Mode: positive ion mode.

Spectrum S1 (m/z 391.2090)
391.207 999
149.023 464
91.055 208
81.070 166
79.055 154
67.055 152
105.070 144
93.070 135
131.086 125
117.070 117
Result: Small ions: 131.086 C10H11+, 117.070 C9H9+, 105.070 C8H9+, 93.070 C7H9+, 91.055 C7H7+, 81.070 C6H9+, 79.055 C6H7+, 67.055 C5H7+. Candidate ion formulas, none certain: C22H31O6+ (score 0.31, explains 100%). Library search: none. RT 2.6 min.

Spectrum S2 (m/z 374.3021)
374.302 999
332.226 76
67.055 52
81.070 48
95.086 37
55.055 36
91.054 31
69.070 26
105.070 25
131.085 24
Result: The ion is C22H41NNaO2+. Another ion of the same compound would help confirm this. RT 3.2 min.
Peaks:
  374.302: C22H41NNaO2+ precursor
  131.085: C10H11+
  105.070: C8H9+
  95.086: C7H11+
  91.054: C7H7+
  81.070: C6H9+
  69.070: C5H9+
  67.055: C5H7+
  55.055: C4H7+

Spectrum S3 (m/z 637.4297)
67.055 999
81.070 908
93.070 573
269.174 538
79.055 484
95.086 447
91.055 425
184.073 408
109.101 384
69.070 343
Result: Small ions: 109.101 C8H13+, 95.086 C7H11+, 93.070 C7H9+, 91.055 C7H7+, 81.070 C6H9+, 79.055 C6H7+, 69.070 C5H9+, 67.055 C5H7+. No confident formula. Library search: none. RT 2.8 min.

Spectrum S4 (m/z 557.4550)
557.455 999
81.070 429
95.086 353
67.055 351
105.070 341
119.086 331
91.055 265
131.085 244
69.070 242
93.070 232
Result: Small ions: 131.085 C10H11+, 119.086 C9H11+, 105.070 C8H9+, 95.086 C7H11+, 93.070 C7H9+, 91.055 C7H7+, 81.070 C6H9+, 69.070 C5H9+, 67.055 C5H7+. No confident formula. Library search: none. RT 3.0 min.

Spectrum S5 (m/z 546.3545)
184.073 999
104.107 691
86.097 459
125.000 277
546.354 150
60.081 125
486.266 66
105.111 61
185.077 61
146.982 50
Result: Tentatively the lipid LPC 20:3 (C28H52NO7P, [M+H]+). RT 3.0 min.
Peaks:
  546.354: C28H53NO7P+ precursor
  184.073: C5H15NO4P+
  125.000: C2H6O4P+
  104.107: C5H14NO+
  86.097: C5H12N+
  60.081: C3H10N+

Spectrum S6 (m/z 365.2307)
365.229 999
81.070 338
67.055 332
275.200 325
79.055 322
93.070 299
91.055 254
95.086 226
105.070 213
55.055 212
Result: Candidate ion formulas, none certain: C21H33O5+ (score 0.66, explains 100%). If C21H33O5+: fragments: 275.200 C18H27O2+, 105.070 C8H9+, 95.086 C7H11+, 93.070 C7H9+, 91.055 C7H7+, 81.070 C6H9+, 79.055 C6H7+, 67.055 C5H7+, 55.055 C4H7+. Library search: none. RT 2.7 min.

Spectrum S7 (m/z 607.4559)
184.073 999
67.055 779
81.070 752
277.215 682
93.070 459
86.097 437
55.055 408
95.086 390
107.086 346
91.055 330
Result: Small ions: 107.086 C8H11+, 95.086 C7H11+, 93.070 C7H9+, 91.055 C7H7+, 86.097 C5H12N+, 81.070 C6H9+, 67.055 C5H7+, 55.055 C4H7+. No confident formula. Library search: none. RT 2.9 min.

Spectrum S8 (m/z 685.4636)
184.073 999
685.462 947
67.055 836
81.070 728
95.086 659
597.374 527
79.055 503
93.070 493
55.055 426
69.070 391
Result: Small ions: 95.086 C7H11+, 93.070 C7H9+, 81.070 C6H9+, 79.055 C6H7+, 69.070 C5H9+, 67.055 C5H7+, 55.055 C4H7+. No confident formula. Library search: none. RT 3.5 min.

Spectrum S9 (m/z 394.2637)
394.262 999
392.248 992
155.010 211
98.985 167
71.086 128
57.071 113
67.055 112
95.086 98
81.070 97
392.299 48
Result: Small ions: 95.086 C7H11+, 81.070 C6H9+, 71.086 C5H11+, 67.055 C5H7+, 57.071 C4H9+. No confident formula. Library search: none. RT 2.9 min.

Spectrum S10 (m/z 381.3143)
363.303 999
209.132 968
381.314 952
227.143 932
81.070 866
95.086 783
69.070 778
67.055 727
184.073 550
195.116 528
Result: Small ions: 95.086 C7H11+, 81.070 C6H9+, 69.070 C5H9+, 67.055 C5H7+. No confident formula. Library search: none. RT 3.3 min.

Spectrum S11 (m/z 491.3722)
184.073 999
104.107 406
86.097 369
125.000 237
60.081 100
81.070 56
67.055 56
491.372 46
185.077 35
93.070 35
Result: Small ions: 104.107 C5H14NO+, 86.097 C5H12N+, 81.070 C6H9+, 67.055 C5H7+, 60.081 C3H10N+. No confident formula. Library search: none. RT 2.8 min.

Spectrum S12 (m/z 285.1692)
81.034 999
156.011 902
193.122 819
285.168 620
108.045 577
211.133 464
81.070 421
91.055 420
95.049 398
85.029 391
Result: Small ions: 95.049 C6H7O+, 91.055 C7H7+, 85.029 C4H5O2+, 81.070 C6H9+, 81.034 C5H5O+. No confident formula. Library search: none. RT 2.6 min.

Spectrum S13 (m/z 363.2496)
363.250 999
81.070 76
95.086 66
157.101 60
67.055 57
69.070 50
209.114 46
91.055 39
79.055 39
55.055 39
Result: Ion formula probably C20H36NaO4+. Another ion of the same compound would help confirm this. RT 3.2 min.
Peaks:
  363.250: C20H36NaO4+ precursor
  209.114: C10H18NaO3+
  157.101: C12H13+
  95.086: C7H11+
  91.055: C7H7+
  81.070: C6H9+
  79.055: C6H7+
  69.070: C5H9+
  67.055: C5H7+
  55.055: C4H7+

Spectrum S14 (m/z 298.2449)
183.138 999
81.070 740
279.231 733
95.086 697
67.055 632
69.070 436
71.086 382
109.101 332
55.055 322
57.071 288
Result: Ion formula probably C18H33O3+. What was isolated is the M+1 isotope of that ion. RT 3.1 min.

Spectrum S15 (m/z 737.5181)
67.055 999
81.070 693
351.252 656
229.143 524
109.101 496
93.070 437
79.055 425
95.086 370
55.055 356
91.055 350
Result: Small ions: 109.101 C8H13+, 95.086 C7H11+, 93.070 C7H9+, 91.055 C7H7+, 81.070 C6H9+, 79.055 C6H7+, 67.055 C5H7+, 55.055 C4H7+. No confident formula. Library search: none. RT 2.8 min.

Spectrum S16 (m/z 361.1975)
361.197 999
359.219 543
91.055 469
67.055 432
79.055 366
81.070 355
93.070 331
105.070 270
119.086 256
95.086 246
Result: Ion formula probably C19H30NaO5+. RT 2.9 min.
Peaks:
  361.197: C19H30NaO5+ precursor
  119.086: C9H11+
  105.070: C8H9+
  95.086: C7H11+
  93.070: C7H9+
  91.055: C7H7+
  81.070: C6H9+
  79.055: C6H7+
  67.055: C5H7+

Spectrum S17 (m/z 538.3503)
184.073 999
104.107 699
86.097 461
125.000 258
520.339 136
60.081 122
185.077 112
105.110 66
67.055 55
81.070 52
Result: Likely the lipid LPC 18:1;O (C26H52NO8P, [M+H]+). RT 2.8 min.
Peaks:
  520.339: C26H51NO7P+
  184.073: C5H15NO4P+
  125.000: C2H6O4P+
  104.107: C5H14NO+
  86.097: C5H12N+
  81.070: C6H9+
  67.055: C5H7+
  60.081: C3H10N+

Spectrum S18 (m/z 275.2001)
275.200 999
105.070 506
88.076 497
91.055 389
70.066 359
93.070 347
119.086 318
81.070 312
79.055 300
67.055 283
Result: Small ions: 119.086 C9H11+, 105.070 C8H9+, 93.070 C7H9+, 91.055 C7H7+, 81.070 C6H9+, 79.055 C6H7+, 70.066 C4H8N+, 67.055 C5H7+. No confident formula. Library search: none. RT 2.7 min.

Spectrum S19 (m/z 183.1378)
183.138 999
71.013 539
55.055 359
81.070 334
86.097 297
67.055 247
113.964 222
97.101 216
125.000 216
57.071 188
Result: Small ions: 97.101 C7H13+, 81.070 C6H9+, 71.013 C3H3O2+, 67.055 C5H7+, 57.071 C4H9+, 55.055 C4H7+. No confident formula. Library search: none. RT 3.1 min.

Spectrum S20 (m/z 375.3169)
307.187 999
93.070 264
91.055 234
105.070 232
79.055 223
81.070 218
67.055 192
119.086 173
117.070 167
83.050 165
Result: Small ions: 119.086 C9H11+, 117.070 C9H9+, 105.070 C8H9+, 93.070 C7H9+, 91.055 C7H7+, 83.050 C5H7O+, 81.070 C6H9+, 79.055 C6H7+, 67.055 C5H7+. No confident formula. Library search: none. RT 2.7 min.

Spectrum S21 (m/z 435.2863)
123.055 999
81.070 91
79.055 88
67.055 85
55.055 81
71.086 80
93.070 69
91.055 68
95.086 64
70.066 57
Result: Small ions: 95.086 C7H11+, 93.070 C7H9+, 91.055 C7H7+, 81.070 C6H9+, 79.055 C6H7+, 71.086 C5H11+, 70.066 C4H8N+, 67.055 C5H7+, 55.055 C4H7+. Candidate ion formulas, none certain: C24H39N2O5+ (score 0.12, explains 88%). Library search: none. RT 2.5 min.

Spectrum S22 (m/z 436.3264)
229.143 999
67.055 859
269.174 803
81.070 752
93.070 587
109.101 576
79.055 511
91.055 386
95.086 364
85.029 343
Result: Likely formula C22H42O7 ([M+NH4]+, ion C22H46NO7+). RT 2.7 min.
Peaks:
  229.143: C12H21O4+
  109.101: C8H13+
  95.086: C7H11+
  93.070: C7H9+
  91.055: C7H7+
  85.029: C4H5O2+
  81.070: C6H9+
  79.055: C6H7+
  67.055: C5H7+

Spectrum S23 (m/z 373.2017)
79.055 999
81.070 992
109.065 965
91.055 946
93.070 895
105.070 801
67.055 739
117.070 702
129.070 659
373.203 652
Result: Small ions: 129.070 C10H9+, 117.070 C9H9+, 109.065 C7H9O+, 105.070 C8H9+, 93.070 C7H9+, 91.055 C7H7+, 81.070 C6H9+, 79.055 C6H7+, 67.055 C5H7+. Candidate ion formulas, none certain: C23H25N4O+ (score 0.30, explains 91%). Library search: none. RT 2.5 min.

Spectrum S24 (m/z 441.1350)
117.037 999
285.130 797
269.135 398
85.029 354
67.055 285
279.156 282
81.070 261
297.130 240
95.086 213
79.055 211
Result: Small ions: 95.086 C7H11+, 85.029 C4H5O2+, 81.070 C6H9+, 79.055 C6H7+, 67.055 C5H7+. Candidate ion formulas, none certain: C16H29N2O8S2+ (score 0.09, explains 100%). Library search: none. RT 2.8 min.

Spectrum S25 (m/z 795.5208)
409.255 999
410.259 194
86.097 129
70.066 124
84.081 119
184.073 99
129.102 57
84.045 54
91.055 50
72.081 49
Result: Small ions: 86.097 C5H12N+, 84.081 C5H10N+, 84.045 C4H6NO+, 70.066 C4H8N+. No confident formula. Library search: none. RT 2.8 min.

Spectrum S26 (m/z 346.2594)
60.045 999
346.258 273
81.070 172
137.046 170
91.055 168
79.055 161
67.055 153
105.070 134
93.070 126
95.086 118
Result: Likely formula C18H35NO5 ([M+H]+, ion C18H36NO5+). RT 2.5 min.
Peaks:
  346.258: C18H36NO5+ precursor
  105.070: C8H9+
  95.086: C7H11+
  93.070: C7H9+
  91.055: C7H7+
  81.070: C6H9+
  79.055: C6H7+
  67.055: C5H7+
  60.045: C2H6NO+

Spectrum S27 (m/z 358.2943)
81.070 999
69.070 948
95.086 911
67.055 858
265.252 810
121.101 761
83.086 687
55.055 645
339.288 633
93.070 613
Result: The ion is C20H40NO4+. This scan alone may not settle the call. RT 3.2 min.
Peaks:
  265.252: C18H33O+
  121.101: C9H13+
  95.086: C7H11+
  93.070: C7H9+
  83.086: C6H11+
  81.070: C6H9+
  69.070: C5H9+
  67.055: C5H7+
  55.055: C4H7+

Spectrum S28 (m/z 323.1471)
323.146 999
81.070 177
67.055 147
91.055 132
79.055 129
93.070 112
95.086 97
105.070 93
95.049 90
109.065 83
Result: Small ions: 109.065 C7H9O+, 105.070 C8H9+, 95.086 C7H11+, 95.049 C6H7O+, 93.070 C7H9+, 91.055 C7H7+, 81.070 C6H9+, 79.055 C6H7+, 67.055 C5H7+. No confident formula. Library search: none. RT 2.5 min.

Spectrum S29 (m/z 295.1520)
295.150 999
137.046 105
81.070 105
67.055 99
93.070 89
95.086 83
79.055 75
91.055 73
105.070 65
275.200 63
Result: Small ions: 105.070 C8H9+, 95.086 C7H11+, 93.070 C7H9+, 91.055 C7H7+, 81.070 C6H9+, 79.055 C6H7+, 67.055 C5H7+. No confident formula. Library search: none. RT 2.5 min.

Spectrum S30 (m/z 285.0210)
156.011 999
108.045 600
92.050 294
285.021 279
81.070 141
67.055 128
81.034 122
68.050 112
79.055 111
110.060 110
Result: Likely Sulfachloropyridazine, Nc1ccc(S(=O)(=O)Nc2ccc(Cl)nn2)cc1 (C10H9ClN4O2S, [M+H]+). RT 2.5 min.
Peaks:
  285.021: C10H10ClN4O2S+ precursor
  156.011: C6H6NO2S+ from *S(=O)(=O)c1ccc(N)cc1
  110.060: C6H8NO+
  108.045: C6H6NO+
  92.050: C6H6N+ from *c1ccc(N)cc1
  81.070: C6H9+
  81.034: C5H5O+
  79.055: C6H7+
  68.050: C4H6N+
  67.055: C5H7+
Possible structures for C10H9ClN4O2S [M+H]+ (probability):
  Sulfachloropyridazine, Nc1ccc(S(=O)(=O)Nc2ccc(Cl)nn2)cc1 (0.78)
  Sulfaclozine, Nc1ccc(S(=O)(=O)Nc2cncc(Cl)n2)cc1 (0.19)
  none of these (0.03)

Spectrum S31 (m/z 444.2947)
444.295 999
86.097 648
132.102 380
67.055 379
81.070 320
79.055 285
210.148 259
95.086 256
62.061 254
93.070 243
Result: Candidate ion formulas, none certain: C23H42NO7+ (score 0.80, explains 100%). If C23H42NO7+: fragments: 210.148 C12H20NO2+, 95.086 C7H11+, 93.070 C7H9+, 81.070 C6H9+, 79.055 C6H7+, 67.055 C5H7+. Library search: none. RT 2.8 min.

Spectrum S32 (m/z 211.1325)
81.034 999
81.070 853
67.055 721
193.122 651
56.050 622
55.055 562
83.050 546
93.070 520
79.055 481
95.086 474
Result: Precursor loses H2O to 193.122. Small ions: 95.086 C7H11+, 93.070 C7H9+, 83.050 C5H7O+, 81.070 C6H9+, 81.034 C5H5O+, 79.055 C6H7+, 67.055 C5H7+, 55.055 C4H7+. No confident formula. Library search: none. RT 3.1 min.

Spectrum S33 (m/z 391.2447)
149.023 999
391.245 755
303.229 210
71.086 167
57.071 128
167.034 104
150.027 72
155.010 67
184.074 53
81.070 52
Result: Likely formula C21H36O5 ([M+Na]+, ion C21H36NaO5+). This scan alone may not settle the call. RT 3.2 min.
Peaks:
  391.245: C21H36NaO5+ precursor
  303.229: C18H32NaO2+
  167.034: C8H7O4+
  149.023: C8H5O3+
  81.070: C6H9+
  71.086: C5H11+
  57.071: C4H9+

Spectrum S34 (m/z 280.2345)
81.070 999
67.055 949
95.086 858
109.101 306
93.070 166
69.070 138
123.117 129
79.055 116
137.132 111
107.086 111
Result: The ion is C18H31O2+. What was isolated is the M+1 isotope of that ion. RT 3.0 min.

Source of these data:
Species: Mus musculus
Acquired on: Q Exactive Plus
Treatment: infected, benznidazole
Material: oesophagus
Time: 17 days after infection
Health: acute Chagas disease
Strain: C3H/HeJ
Method: C8 column, positive mode, Q Exactive Plus
Data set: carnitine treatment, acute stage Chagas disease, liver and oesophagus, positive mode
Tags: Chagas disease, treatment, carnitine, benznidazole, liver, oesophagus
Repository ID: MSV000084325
